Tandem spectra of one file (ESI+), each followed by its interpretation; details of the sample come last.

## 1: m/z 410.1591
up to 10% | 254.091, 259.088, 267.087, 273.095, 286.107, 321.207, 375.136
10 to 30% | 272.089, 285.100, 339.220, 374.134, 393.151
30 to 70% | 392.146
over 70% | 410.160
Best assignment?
Best ion formula, uncertain: C23H24NO6+. This scan alone may not settle the call. RT = 132 s

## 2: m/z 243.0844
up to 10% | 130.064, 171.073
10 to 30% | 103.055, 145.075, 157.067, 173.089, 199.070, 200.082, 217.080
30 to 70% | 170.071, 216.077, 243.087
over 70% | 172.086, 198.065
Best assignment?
Small ions: 172.086 C10H10N3+, 145.075 C9H9N2+, 103.055 C8H7+. RT = 148 s

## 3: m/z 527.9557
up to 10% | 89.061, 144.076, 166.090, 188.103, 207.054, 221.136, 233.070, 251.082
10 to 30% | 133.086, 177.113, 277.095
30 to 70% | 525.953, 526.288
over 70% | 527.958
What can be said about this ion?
Small ions: 144.076 C5H10N3O2+, 133.086 C6H13O3+. Often a marker: 133.086 (polyethylene glycol unit); isomers are possible. RT = 216 s

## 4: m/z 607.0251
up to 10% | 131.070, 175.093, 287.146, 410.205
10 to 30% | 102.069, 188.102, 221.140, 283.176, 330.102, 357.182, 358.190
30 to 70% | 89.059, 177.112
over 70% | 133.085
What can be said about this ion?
Small ions: 131.070 C6H11O3+, 89.059 C4H9O2+. Often a marker: 89.059 (polyethylene glycol unit); isomers are possible. RT = 230 s

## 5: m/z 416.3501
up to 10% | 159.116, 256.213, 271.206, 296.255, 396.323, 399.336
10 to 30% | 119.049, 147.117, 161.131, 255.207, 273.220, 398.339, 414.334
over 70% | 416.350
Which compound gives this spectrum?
The ion is C27H46NO2+. This scan alone may not settle the call. RT = 286 s

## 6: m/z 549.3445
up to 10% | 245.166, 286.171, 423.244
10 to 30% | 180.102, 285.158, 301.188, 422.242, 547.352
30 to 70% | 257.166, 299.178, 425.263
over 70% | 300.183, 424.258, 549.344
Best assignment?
Best ion formula, uncertain: C32H45N4O4+. Estimated probability 0.62. RT = 291 s

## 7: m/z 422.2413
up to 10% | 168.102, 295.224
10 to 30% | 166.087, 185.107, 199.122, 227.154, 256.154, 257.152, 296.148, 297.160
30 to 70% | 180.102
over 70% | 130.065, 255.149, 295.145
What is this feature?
C25H32N3O3+; most likely C25H31N3O3 as [M+H]+. No structure assigned. This scan alone may not settle the call. Estimated probability 0.71. RT = 296 s

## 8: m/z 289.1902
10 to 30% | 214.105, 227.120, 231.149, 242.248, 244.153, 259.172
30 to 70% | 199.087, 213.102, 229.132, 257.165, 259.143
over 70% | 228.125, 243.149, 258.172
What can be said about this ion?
Precursor loses CH4O to 257.165, C2H6O to 243.149. Formula candidates: C17H25N2O2+, score 0.54. The first would be C17H24N2O2 as [M+H]+. RT = 298 s

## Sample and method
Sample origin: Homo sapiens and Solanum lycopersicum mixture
MS platform: maXis
Study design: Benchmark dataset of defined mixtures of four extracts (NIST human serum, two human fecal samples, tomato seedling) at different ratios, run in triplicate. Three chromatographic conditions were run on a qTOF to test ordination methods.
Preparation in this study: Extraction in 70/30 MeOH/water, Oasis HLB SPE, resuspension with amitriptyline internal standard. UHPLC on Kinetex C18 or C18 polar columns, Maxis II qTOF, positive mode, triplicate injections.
This injection: serum percent: 0; extract: 70/30 methanol/water, SPE Oasis HLB; material: mixture of human serum (NIST SRM 1950), human fecal extracts and tomato seedling extract
Dataset: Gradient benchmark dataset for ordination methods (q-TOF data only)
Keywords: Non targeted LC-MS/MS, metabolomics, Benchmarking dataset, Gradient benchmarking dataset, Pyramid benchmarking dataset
